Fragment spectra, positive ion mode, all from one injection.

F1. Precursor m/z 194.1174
194.118 999 C11H16NO2+ precursor
135.044 648 C8H7O2+ loss of C3H9N
58.066 146 C3H8N+ loss of C8H8O2
111.968 132
112.967 63
148.977 55
129.979 49
130.967 30
107.049 29 C7H7O+ loss of C4H9NO
71.952 16
70.942 12
136.048 12
130.977 12
132.155 8
Interpretation: Likely formula C11H16NO2 ([M]+, ion C11H16NO2+). (p = 0.75). RT 472 s.
Ranked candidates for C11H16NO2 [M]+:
  (4-carboxyphenyl)methyl-trimethylazanium, C[N+](C)(C)Cc1ccc(C(=O)O)cc1 0.53
  something else 0.47

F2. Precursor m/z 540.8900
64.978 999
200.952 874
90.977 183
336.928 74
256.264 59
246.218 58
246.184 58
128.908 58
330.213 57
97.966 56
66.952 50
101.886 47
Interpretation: Reads as inorganic or metal-containing ion. (p = 0.80). RT 475 s.

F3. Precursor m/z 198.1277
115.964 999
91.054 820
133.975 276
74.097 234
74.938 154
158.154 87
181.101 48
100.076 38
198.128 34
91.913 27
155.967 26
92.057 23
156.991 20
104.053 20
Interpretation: Composition C14H16N+; not identified further. Some main peaks are unassigned, so the spectrum may be mixed. RT 477 s.

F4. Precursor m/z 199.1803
74.097 999 C4H12N+ loss of C7H11NO
90.977 978
91.054 662 C7H7+ loss of C4H16N2O
117.960 625
158.154 377 C9H20NO+ loss of C2H3N
100.076 344 C5H10NO+ loss of C6H13N
199.180 270 C11H23N2O+ precursor
135.970 191
115.964 158
92.058 82
116.962 67
102.091 55 C5H12NO+ loss of C6H11N
83.086 41 C6H11+ loss of C5H12N2O
89.916 38
Interpretation: Best ion formula, uncertain: C11H23N2O+. Class: Organic carbonic acids and derivatives. (p = 0.61). RT 480 s.

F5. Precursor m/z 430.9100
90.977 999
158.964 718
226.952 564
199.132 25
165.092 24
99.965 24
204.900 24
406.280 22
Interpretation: Reads as inorganic or metal-containing ion. (p = 0.80). RT 482 s.

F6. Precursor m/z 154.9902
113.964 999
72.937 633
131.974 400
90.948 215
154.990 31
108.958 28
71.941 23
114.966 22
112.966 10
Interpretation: Reads as inorganic or metal-containing ion. (p = 0.80). RT 483 s.

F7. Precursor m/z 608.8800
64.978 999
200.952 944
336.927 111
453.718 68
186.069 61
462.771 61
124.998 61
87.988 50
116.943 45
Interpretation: Reads as inorganic or metal-containing ion. (p = 0.80). RT 484 s.

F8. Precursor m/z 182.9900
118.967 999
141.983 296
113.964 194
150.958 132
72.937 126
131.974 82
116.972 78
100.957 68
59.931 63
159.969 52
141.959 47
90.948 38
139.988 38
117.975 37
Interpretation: Reads as inorganic or metal-containing ion. (p = 0.80). RT 488 s.

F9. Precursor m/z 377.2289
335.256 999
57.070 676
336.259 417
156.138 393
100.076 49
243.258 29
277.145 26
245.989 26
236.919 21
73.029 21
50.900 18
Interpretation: Low-mass fragments fit 156.138 C9H18NO+, 57.070 C4H9+. No confident formula. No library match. RT 489 s.

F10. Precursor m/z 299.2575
57.070 999 C4H9+
71.086 836 C5H11+
81.070 804 C6H9+
141.127 747 C9H17O+ loss of C9H18O2
97.101 602 C7H13+
69.070 558 C5H9+
95.086 539 C7H11+
83.086 521 C6H11+
67.055 456 C5H7+
123.117 370 C9H15+ loss of C9H20O3
109.101 308 C8H13+ loss of C10H22O3
111.117 302 C8H15+ loss of C10H20O3
245.226 290 C18H29+ loss of 3 H2O
133.101 265 C10H13+ loss of C8H22O3
Interpretation: Likely formula C18H34O3 ([M+H]+, ion C18H35O3+). (p = 0.83). RT 490 s.
Ranked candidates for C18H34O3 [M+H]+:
  9-Oxooctadecanoic acid, CCCCCCCCCC(=O)CCCCCCCC(=O)O 0.30
  10-Oxooctadecanoic acid, CCCCCCCCC(=O)CCCCCCCCC(=O)O 0.05
  FA 18:1+1O, CCCCCCCCC1OC1CCCCCCCC(=O)O 0.04
  something else 0.61

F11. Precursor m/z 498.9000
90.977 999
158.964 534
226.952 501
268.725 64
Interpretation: Reads as salt cluster ion (C7H3O10F6Na6+). (p = 0.96). RT 491 s.

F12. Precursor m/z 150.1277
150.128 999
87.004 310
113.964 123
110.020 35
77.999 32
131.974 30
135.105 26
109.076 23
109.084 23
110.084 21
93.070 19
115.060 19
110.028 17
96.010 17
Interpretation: Best ion formula, uncertain: C10H16N+. RT 492 s.

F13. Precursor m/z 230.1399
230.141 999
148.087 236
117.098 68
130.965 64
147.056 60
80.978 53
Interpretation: Best ion formula, uncertain: C12H16N5+. This scan alone may not settle the call. RT 493 s.

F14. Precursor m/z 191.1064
191.107 999 C12H15O2+ precursor
149.023 146
173.097 121 C12H13O+ loss of H2O
163.112 115 C11H15O+ loss of CO
87.088 73
Interpretation: Likely formula C12H14O2 ([M+H]+, ion C12H15O2+). (p = 0.82). RT 494 s.
Ranked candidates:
  Ligustilide, CCCC=C1OC(=O)C2=C1CCC=C2 as [M+H]+ 0.41
  1a,2,2-trimethyl-3aH-oxireno[2,3-c]chromene, CC1(C)OC2C=CC=CC2=C2OC21C as [M+H]+ 0.06
  Narchinol B, CC1CC(O)C=C2C(=O)C=CC(O)C21C as [M+H-H2O]+ 0.06
  something else 0.47

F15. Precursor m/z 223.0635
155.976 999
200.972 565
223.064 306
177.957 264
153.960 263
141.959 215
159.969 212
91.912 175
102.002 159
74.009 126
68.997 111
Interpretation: Reads as inorganic or metal-containing ion. (p = 0.80). RT 496 s.

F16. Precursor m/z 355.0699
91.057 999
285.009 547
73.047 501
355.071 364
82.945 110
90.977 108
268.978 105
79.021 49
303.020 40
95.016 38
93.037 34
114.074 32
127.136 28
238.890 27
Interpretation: Reads as siloxane background ion. (p = 0.95). RT 497 s.

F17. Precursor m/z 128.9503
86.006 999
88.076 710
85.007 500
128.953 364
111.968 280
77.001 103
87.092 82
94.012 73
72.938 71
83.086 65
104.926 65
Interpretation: Best ion formula, uncertain: C2H3Cl2O2+. Some main peaks are unassigned, so the spectrum may be mixed. RT 498 s.

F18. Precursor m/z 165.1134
142.967 999
124.087 556 C6H10N3+ loss of C2H3N
148.087 549 C8H10N3+ loss of NH3
107.060 481 C6H7N2+ loss of C2H6N2
165.114 473 C8H13N4+ precursor
115.964 305
83.061 299 C4H7N2+ loss of C4H6N2
116.972 67
125.071 63
125.082 59 C5H9N4+ loss of C3H4
113.963 50
149.161 48
133.975 45
109.101 43
Interpretation: Best ion formula, uncertain: C8H13N4+. (p = 0.80). RT 499 s.

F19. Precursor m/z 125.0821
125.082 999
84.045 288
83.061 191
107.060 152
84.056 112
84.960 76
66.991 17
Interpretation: Composition C5H9N4+; not identified further. RT 499 s.

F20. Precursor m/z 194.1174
194.118 999 C11H16NO2+ precursor
135.044 605 C8H7O2+ loss of C3H9N
58.066 167 C3H8N+ loss of C8H8O2
111.969 114
148.977 80
112.967 64
129.979 53
130.967 33
136.048 17
130.977 17
107.049 15
111.984 14
71.941 14
70.942 13
Interpretation: Likely formula C11H16NO2 ([M]+, ion C11H16NO2+). (p = 0.74). RT 503 s.
Ranked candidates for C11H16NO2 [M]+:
  (4-carboxyphenyl)methyl-trimethylazanium, C[N+](C)(C)Cc1ccc(C(=O)O)cc1 0.53
  something else 0.47

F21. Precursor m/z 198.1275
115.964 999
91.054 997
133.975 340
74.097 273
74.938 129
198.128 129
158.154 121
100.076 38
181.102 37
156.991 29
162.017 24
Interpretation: Composition C14H16N+; not identified further. Some main peaks are unassigned, so the spectrum may be mixed. RT 507 s.

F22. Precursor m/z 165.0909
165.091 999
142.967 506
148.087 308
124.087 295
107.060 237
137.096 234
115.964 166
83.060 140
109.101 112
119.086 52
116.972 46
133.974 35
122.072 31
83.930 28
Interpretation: Composition C10H13O2+; not identified further. RT 510 s.

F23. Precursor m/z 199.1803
90.977 999
74.097 528 C4H12N+ loss of C7H11NO
91.054 400 C7H7+ loss of C4H16N2O
158.154 307 C9H20NO+ loss of C2H3N
117.959 283
199.181 197 C11H23N2O+ precursor
100.076 194 C5H10NO+ loss of C6H13N
135.970 87
92.058 52
116.961 33
76.934 31
115.964 29
72.045 26
180.818 24
Interpretation: Best ion formula, uncertain: C11H23N2O+. Class: Organic carbonic acids and derivatives. (p = 0.61). RT 511 s.

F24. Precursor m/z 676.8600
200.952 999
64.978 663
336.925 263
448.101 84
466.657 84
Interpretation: Reads as inorganic or metal-containing ion. (p = 0.80). RT 511 s.

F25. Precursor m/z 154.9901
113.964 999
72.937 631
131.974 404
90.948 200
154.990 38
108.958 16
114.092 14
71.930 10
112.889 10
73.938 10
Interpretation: Reads as inorganic or metal-containing ion. (p = 0.80). RT 513 s.

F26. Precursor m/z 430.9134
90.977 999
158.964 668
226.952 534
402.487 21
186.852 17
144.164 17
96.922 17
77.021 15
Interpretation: Reads as salt cluster ion (C6H6O12Na7+). (p = 0.84). RT 513 s.

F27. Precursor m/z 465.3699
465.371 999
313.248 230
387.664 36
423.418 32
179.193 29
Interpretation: Best ion formula, uncertain: C30H50NaO2+. RT 513 s.

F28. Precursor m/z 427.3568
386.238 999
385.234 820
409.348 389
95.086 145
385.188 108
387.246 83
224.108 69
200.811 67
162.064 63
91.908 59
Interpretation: Composition C29H47O2+; not identified further. This scan alone may not settle the call. Some main peaks are unassigned, so the spectrum may be mixed. RT 514 s.

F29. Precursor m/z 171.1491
171.149 999 C9H19N2O+ precursor
89.071 962 C3H9N2O+ loss of C6H10
72.045 577 C3H6NO+ loss of C6H13N
83.086 208 C6H11+ loss of C3H8N2O
72.937 181
148.977 159
147.969 55
90.948 48
116.972 44
55.055 37
88.932 34
93.058 32
129.959 32
130.966 28
Interpretation: [M+H]+ of C9H18N2O; best candidate, uncertain: 3-Cyclohexyl-1,1-dimethylurea, CN(C)C(=O)NC1CCCCC1. (p = 0.59). RT 515 s.
Ranked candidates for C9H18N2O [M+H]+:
  3-Cyclohexyl-1,1-dimethylurea, CN(C)C(=O)NC1CCCCC1 0.59
  something else 0.41

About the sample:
Organism or sample type: Rattus norvegicus
MS platform: Q Exactive
Preparation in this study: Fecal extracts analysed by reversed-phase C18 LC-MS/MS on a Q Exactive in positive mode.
Material: feces
Setting: chronic disruption of rhythms
Treatment: prebiotic diet
Project: ONR Primary - Rat - fecal
